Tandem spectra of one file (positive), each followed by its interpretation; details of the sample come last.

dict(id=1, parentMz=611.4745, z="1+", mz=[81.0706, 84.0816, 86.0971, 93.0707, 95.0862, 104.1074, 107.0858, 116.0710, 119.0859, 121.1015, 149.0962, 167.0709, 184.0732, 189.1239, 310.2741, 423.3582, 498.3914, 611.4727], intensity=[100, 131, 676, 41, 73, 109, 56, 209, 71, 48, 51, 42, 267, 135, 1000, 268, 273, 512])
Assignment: Ion C33H63N4O6+, likely [M+H]+ of C33H62N4O6; structure open. (p = 0.81). Retention time: 8.3 min.
Peak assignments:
  81.0706 C6H9+
  84.0816 C5H10N+
  86.0971 C5H12N+
  93.0707 C7H9+
  95.0862 C7H11+
  104.1074 C5H14NO+
  107.0858 C8H11+
  116.0710 C5H10NO2+
  119.0859 C9H11+
  121.1015 C9H13+
  149.0962 C10H13O+
  167.0709 C9H11O3+
  184.0732 C9H12O4+•
  189.1239 C8H17N2O3+
  310.2741 C19H36NO2+
  423.3582 C25H47N2O3+
  498.3914 C27H52N3O5+
  611.4727 C33H63N4O6+ precursor

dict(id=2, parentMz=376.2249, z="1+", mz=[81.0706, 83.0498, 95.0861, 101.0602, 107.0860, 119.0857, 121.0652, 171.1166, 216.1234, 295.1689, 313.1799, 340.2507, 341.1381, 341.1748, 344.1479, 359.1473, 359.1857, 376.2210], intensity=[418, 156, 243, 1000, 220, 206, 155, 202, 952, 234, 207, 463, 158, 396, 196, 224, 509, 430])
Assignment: Tentative composition C19H35ClNO4+. (p = 0.54). Retention time: 8.3 min.
Peak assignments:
  81.0706 C6H9+
  83.0498 C5H7O+
  95.0861 C7H11+
  101.0602 C5H9O2+
  107.0860 C8H11+
  119.0857 C9H11+
  121.0652 C8H9O+
  171.1166 C13H15+
  216.1234 C10H18NO4+
  295.1689 C14H28ClO4+ (C5H7N lost)

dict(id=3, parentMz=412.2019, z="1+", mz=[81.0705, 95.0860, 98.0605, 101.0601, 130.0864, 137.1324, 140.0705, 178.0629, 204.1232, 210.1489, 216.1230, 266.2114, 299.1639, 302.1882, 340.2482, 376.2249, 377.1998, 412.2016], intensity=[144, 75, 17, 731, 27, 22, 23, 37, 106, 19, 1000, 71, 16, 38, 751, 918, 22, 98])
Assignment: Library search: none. No confident formula. Small ions: 101.0601 C5H9O2+, 95.0860 C7H11+, 81.0705 C6H9+. Retention time: 8.3 min.

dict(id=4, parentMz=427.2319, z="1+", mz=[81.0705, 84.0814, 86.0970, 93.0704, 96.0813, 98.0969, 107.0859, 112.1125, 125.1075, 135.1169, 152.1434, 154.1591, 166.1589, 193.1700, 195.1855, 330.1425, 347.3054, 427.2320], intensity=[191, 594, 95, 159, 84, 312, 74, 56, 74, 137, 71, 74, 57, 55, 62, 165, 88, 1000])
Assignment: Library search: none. No confident formula. Small ions: 154.1591 C10H20N+, 152.1434 C10H18N+, 135.1169 C10H15+, 125.1075 C7H13N2+, 112.1125 C7H14N+, 107.0859 C8H11+, 98.0969 C6H12N+, 96.0813 C6H10N+, 93.0704 C7H9+, 86.0970 C5H12N+, 84.0814 C5H10N+, 81.0705 C6H9+. Retention time: 8.3 min.

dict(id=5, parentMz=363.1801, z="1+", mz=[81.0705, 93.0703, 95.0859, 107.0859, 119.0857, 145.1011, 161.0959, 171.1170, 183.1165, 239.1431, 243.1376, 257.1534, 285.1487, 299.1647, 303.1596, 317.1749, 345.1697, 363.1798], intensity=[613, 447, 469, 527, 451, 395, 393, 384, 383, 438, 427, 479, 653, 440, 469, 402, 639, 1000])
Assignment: Ion C20H27O6+, likely [M+H]+ of C20H26O6; structure open. (p = 0.71). Retention time: 8.4 min.
Peak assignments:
  81.0705 C6H9+
  93.0703 C7H9+
  95.0859 C7H11+
  107.0859 C8H11+
  119.0857 C9H11+
  161.0959 C11H13O+
  171.1170 C13H15+
  183.1165 C14H15+
  239.1431 C17H19O+
  257.1534 C17H21O2+
  285.1487 C18H21O3+ (C2H6O3 lost)
  299.1647 C19H23O3+ (CH2O2 + H2O lost)
  303.1596 C18H23O4+ (C2H4O2 lost)
  317.1749 C19H25O4+ (CH2O2 lost)
  345.1697 C20H25O5+ (H2O lost)
  363.1798 C20H27O6+ precursor

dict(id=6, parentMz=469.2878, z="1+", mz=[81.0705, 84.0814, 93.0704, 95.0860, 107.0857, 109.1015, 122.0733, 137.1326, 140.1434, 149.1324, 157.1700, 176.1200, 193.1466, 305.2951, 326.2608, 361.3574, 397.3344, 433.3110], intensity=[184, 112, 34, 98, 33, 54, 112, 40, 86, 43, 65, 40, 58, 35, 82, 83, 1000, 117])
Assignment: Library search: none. No confident formula. Small ions: 157.1700 C9H21N2+, 140.1434 C9H18N+, 109.1015 C8H13+, 95.0860 C7H11+, 84.0814 C5H10N+, 81.0705 C6H9+. Retention time: 8.4 min.

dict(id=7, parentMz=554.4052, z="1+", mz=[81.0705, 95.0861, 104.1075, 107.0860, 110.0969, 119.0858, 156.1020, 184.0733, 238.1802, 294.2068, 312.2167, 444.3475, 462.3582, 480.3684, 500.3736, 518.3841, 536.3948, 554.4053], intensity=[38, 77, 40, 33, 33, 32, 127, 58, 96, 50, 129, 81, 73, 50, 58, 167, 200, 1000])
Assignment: Ion C31H56NO7+, likely [M+H]+ of C31H55NO7; structure open. (p = 0.89). Retention time: 8.4 min.
Peak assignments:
  81.0705 C6H9+
  95.0861 C7H11+
  104.1075 C5H14NO+
  107.0860 C8H11+
  110.0969 C7H12N+
  119.0858 C9H11+
  156.1020 C8H14NO2+
  184.0733 C9H12O4+•
  238.1802 C14H24NO2+
  294.2068 C17H28NO3+
  444.3475 C28H46NO3+
  462.3582 C28H48NO4+ (C3H8O3 lost)
  480.3684 C28H50NO5+ (C3H6O2 lost)
  500.3736 C31H50NO4+ (3 H2O lost)
  518.3841 C31H52NO5+ (2 H2O lost)
  536.3948 C31H54NO6+ (H2O lost)
  554.4053 C31H56NO7+ precursor

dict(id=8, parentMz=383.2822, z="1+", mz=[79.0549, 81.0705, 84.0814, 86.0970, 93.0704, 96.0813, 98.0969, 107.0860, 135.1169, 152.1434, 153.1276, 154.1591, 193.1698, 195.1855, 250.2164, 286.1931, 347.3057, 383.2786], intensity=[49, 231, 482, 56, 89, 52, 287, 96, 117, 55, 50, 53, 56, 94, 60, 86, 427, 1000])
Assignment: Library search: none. No confident formula. Mass differences fit HCl to 347.3057. Small ions: 154.1591 C10H20N+, 153.1276 C10H17O+, 152.1434 C10H18N+, 135.1169 C10H15+, 107.0860 C8H11+, 98.0969 C6H12N+, 96.0813 C6H10N+, 93.0704 C7H9+, 86.0970 C5H12N+, 84.0814 C5H10N+, 81.0705 C6H9+, 79.0549 C6H7+. Retention time: 8.4 min.

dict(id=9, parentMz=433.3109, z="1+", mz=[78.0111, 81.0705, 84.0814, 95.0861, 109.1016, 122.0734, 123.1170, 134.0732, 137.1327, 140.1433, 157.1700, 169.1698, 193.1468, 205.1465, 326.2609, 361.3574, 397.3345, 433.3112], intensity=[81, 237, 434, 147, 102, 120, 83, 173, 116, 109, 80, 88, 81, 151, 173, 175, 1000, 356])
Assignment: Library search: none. No confident formula. Mass differences fit HCl to 397.3345. Small ions: 157.1700 C9H21N2+, 140.1433 C9H18N+, 137.1327 C10H17+, 123.1170 C9H15+, 109.1016 C8H13+, 95.0861 C7H11+, 84.0814 C5H10N+, 81.0705 C6H9+. Retention time: 8.4 min.

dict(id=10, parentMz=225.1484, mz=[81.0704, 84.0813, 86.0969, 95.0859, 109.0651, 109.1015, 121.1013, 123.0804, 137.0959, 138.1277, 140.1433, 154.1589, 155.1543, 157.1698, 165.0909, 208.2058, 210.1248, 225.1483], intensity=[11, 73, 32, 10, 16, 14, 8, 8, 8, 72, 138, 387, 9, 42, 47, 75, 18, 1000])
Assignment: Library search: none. No confident formula. Small ions: 86.0969 C5H12N+. Retention time: 8.4 min.

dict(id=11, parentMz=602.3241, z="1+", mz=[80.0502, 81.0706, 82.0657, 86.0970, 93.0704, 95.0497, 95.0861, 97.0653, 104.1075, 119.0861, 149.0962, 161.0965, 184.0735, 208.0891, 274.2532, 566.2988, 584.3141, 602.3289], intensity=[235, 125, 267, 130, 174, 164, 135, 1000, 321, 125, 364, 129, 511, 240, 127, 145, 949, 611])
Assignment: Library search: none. Tentative formulas, best first: C33H49NO7P+ (96% of fragment height); C35H44N3O6+ (96% of fragment height). Top candidate: [M+H]+ of C33H48NO7P. If C33H49NO7P+: peaks explained: 584.3141 C33H47NO6P+, 274.2532 C19H32N+, 184.0735 C5H15NO4P+, 161.0965 C11H13O+, 149.0962 C10H13O+, 119.0861 C9H11+, 104.1075 C5H14NO+, 97.0653 C6H9O+, 95.0861 C7H11+, 95.0497 C6H7O+, 93.0704 C7H9+, 86.0970 C5H12N+, 82.0657 C5H8N+, 81.0706 C6H9+, 80.0502 C5H6N+. Mass differences fit H2O to 584.3141. Retention time: 8.4 min.

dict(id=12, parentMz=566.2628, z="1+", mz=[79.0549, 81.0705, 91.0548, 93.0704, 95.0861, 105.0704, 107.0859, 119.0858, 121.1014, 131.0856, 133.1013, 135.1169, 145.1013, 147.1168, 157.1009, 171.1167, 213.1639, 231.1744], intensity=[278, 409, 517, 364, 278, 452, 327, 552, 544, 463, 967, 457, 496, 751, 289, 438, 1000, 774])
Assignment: Tentatively the lipid SQMG 16:4 (C25H40O11S, [M+NH4]+). (p = 0.56). Retention time: 8.4 min.
Peak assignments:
  79.0549 C6H7+
  81.0705 C6H9+
  91.0548 C7H7+
  93.0704 C7H9+
  95.0861 C7H11+
  105.0704 C8H9+
  107.0859 C8H11+
  119.0858 C9H11+
  121.1014 C9H13+
  131.0856 C10H11+
  135.1169 C10H15+
  147.1168 C11H15+
  157.1009 C12H13+
  171.1167 C13H15+
  213.1639 C16H21+
  231.1744 C16H23O+

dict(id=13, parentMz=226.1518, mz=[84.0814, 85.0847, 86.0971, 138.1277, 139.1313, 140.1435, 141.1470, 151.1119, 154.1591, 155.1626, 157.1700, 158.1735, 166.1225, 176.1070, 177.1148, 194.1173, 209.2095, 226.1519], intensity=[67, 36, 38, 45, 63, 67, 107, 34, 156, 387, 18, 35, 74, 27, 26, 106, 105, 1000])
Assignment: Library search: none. No confident formula. Small ions: 154.1591 C10H20N+, 86.0971 C5H12N+, 84.0814 C5H10N+. Retention time: 8.5 min.

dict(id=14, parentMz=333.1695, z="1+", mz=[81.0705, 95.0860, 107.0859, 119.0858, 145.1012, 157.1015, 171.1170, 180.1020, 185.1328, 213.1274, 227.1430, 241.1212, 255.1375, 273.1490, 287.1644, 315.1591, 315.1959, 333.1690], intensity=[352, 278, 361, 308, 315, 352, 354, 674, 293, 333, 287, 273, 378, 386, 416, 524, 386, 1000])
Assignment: Composition C19H25O5+; not identified further. (p = 1.00). Retention time: 8.5 min.
Peak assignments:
  81.0705 C6H9+
  95.0860 C7H11+
  107.0859 C8H11+
  119.0858 C9H11+
  157.1015 C12H13+
  171.1170 C13H15+
  185.1328 C14H17+
  213.1274 C15H17O+
  227.1430 C16H19O+
  273.1490 C17H21O3+ (C2H4O2 lost)
  287.1644 C18H23O3+ (CH2O2 lost)
  315.1591 C19H23O4+ (H2O lost)
  333.1690 C19H25O5+ precursor

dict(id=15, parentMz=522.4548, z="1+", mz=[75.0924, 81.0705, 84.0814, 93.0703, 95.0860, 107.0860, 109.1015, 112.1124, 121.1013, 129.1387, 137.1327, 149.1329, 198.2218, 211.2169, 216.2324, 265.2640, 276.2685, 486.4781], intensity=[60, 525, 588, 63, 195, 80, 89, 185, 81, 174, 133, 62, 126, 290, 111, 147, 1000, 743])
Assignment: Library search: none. No confident formula. Small ions: 149.1329 C11H17+, 137.1327 C10H17+, 129.1387 C7H17N2+, 121.1013 C9H13+, 112.1124 C7H14N+, 109.1015 C8H13+, 107.0860 C8H11+, 95.0860 C7H11+, 93.0703 C7H9+, 84.0814 C5H10N+, 81.0705 C6H9+, 75.0924 C3H11N2+. Retention time: 8.5 min.

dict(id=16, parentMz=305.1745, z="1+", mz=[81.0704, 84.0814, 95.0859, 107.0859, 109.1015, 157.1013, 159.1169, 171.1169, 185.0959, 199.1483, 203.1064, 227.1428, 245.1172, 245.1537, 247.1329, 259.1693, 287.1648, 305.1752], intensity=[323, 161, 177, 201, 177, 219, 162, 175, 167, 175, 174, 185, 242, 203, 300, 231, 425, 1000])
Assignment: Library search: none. No confident formula. Mass differences fit H2O to 287.1648, CH2O2 to 259.1693, C2H4O2 to 245.1537, C6H10O4 to 159.1169. Small ions: 171.1169 C13H15+, 159.1169 C12H15+, 157.1013 C12H13+, 109.1015 C8H13+, 107.0859 C8H11+, 95.0859 C7H11+, 84.0814 C5H10N+, 81.0704 C6H9+. Retention time: 8.5 min.

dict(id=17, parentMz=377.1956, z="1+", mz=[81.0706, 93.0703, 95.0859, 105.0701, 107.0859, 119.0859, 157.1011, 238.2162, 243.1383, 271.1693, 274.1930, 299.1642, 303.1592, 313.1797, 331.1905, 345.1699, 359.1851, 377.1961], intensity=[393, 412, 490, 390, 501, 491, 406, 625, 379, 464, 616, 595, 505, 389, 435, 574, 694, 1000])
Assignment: Ion C21H29O6+, likely [M+H]+ of C21H28O6; structure open. Class: Prenol lipids. (p = 0.90). Retention time: 8.5 min.
Peak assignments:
  81.0706 C6H9+
  93.0703 C7H9+
  95.0859 C7H11+
  105.0701 C8H9+
  107.0859 C8H11+
  119.0859 C9H11+
  157.1011 C12H13+
  243.1383 C16H19O2+
  271.1693 C18H23O2+
  274.1930 C18H26O2+•
  299.1642 C19H23O3+ (C2H6O3 lost)
  303.1592 C18H23O4+ (C3H6O2 lost)
  313.1797 C20H25O3+ (CH2O2 + H2O lost)
  331.1905 C20H27O4+ (CH2O2 lost)
  345.1699 C20H25O5+ (CH4O lost)
  377.1961 C21H29O6+ precursor

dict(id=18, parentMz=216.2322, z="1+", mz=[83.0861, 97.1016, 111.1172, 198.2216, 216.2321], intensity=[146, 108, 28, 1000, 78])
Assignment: Tentatively the lipid SPB 13:0;O (C13H29NO, [M+H]+). (p = 0.59). Retention time: 8.5 min.
Peak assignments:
  83.0861 C6H11+
  97.1016 C7H13+
  198.2216 C13H28N+ (H2O lost)
  216.2321 C13H30NO+ precursor

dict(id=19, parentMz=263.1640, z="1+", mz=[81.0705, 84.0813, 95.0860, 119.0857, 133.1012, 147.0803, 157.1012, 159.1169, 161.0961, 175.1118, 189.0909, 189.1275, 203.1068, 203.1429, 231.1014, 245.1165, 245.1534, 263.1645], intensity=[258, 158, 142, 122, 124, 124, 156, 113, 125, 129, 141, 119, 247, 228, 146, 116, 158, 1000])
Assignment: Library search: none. No confident formula. Mass differences fit H2O to 245.1534, C2H4O2 to 203.1429. Small ions: 161.0961 C11H13O+, 159.1169 C12H15+, 157.1012 C12H13+, 119.0857 C9H11+, 95.0860 C7H11+, 84.0813 C5H10N+, 81.0705 C6H9+. Retention time: 8.5 min.

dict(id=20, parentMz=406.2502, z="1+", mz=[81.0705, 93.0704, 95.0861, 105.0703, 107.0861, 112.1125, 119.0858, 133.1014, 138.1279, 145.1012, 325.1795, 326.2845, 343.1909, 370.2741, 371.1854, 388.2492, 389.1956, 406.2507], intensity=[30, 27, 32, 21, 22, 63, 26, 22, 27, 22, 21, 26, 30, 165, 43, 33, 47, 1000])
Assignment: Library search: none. Tentative formulas, best first: C24H37ClNO2+ (74% of fragment height). Mass differences fit HCl to 370.2741, HPO3 to 326.2845. Small ions: 138.1279 C9H16N+, 119.0858 C9H11+, 112.1125 C7H14N+, 107.0861 C8H11+, 105.0703 C8H9+, 95.0861 C7H11+, 93.0704 C7H9+, 81.0705 C6H9+. Retention time: 8.6 min.

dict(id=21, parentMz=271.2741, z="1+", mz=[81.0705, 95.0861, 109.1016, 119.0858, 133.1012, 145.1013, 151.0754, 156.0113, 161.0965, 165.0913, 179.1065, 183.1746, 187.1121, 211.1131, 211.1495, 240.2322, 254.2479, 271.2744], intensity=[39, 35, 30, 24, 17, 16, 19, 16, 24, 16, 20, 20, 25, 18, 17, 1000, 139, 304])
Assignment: Tentatively N-[3-(methylamino)propyl]dodecanamide, CCCCCCCCCCCC(=O)NCCCNC or a related isomer (C16H34N2O, [M+H]+). (p = 0.64). Retention time: 8.6 min.
Structure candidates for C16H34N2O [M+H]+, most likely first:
  N-[3-(methylamino)propyl]dodecanamide, CCCCCCCCCCCC(=O)NCCCNC: 64%
  something else: 36%
Peak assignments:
  240.2322 C15H30NO+ (CH5N lost)
  254.2479 C16H32NO+ (NH3 lost)
  271.2744 C16H35N2O+ precursor

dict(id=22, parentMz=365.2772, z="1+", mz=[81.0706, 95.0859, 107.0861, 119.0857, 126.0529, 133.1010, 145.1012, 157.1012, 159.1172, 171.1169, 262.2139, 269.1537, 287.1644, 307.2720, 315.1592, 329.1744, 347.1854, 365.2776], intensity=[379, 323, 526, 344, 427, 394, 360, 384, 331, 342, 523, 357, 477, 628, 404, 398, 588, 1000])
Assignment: Tentatively Lauramidopropyl betaine, CCCCCCCCCCCC(=O)NCCC[N+](C)(C)CC(=O)[O-] or a related isomer (C19H38N2O3, [M+Na]+). Class: Carboxylic acids and derivatives. (p = 0.61). Retention time: 8.6 min.
Structure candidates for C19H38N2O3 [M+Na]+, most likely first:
  Lauramidopropyl betaine, CCCCCCCCCCCC(=O)NCCC[N+](C)(C)CC(=O)[O-]: 61%
  something else: 39%
Peak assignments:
  81.0706 C6H9+
  95.0859 C7H11+
  107.0861 C8H11+
  119.0857 C9H11+
  126.0529 C4H9NNaO2+
  157.1012 C12H13+
  159.1172 C12H15+
  171.1169 C13H15+
  307.2720 C17H36N2NaO+ (C2H2O2 lost)
  365.2776 C19H38N2NaO3+ precursor

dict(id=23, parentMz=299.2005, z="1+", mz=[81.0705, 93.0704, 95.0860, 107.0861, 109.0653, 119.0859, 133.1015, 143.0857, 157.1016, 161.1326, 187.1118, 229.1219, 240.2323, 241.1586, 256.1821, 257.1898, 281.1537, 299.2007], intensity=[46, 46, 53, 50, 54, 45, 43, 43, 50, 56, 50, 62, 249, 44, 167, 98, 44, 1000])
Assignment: Composition C20H27O2+; not identified further. (p = 1.00). Retention time: 8.6 min.
Peak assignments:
  81.0705 C6H9+
  93.0704 C7H9+
  95.0860 C7H11+
  107.0861 C8H11+
  109.0653 C7H9O+
  119.0859 C9H11+
  143.0857 C11H11+
  157.1016 C12H13+
  161.1326 C12H17+
  187.1118 C13H15O+
  241.1586 C17H21O+ (C3H6O lost)
  256.1821 C18H24O+•
  299.2007 C20H27O2+ precursor

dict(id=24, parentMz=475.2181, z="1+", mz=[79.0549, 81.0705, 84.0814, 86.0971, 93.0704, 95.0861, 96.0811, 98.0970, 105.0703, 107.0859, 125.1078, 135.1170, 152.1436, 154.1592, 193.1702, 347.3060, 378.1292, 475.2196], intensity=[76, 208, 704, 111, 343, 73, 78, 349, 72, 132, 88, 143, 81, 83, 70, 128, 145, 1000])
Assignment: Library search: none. Tentative formulas, best first: C23H31N4O7+ (90% of fragment height). Small ions: 154.1592 C10H20N+, 152.1436 C10H18N+, 135.1170 C10H15+, 125.1078 C7H13N2+, 107.0859 C8H11+, 105.0703 C8H9+, 98.0970 C6H12N+, 96.0811 C6H10N+, 95.0861 C7H11+, 93.0704 C7H9+, 86.0971 C5H12N+, 84.0814 C5H10N+, 81.0705 C6H9+, 79.0549 C6H7+. Retention time: 8.6 min.

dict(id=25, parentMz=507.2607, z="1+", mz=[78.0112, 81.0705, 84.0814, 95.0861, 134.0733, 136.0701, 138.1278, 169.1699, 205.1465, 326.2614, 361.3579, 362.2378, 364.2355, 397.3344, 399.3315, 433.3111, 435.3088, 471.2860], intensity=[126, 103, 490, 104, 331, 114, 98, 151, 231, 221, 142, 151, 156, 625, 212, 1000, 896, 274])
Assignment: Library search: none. No confident formula. Mass differences fit HCl to 471.2860. Small ions: 169.1699 C10H21N2+, 138.1278 C9H16N+, 95.0861 C7H11+, 84.0814 C5H10N+, 81.0705 C6H9+. Retention time: 8.7 min.

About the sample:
Source given for the study: environmental samples
MS platform: Q Exactive
Preparation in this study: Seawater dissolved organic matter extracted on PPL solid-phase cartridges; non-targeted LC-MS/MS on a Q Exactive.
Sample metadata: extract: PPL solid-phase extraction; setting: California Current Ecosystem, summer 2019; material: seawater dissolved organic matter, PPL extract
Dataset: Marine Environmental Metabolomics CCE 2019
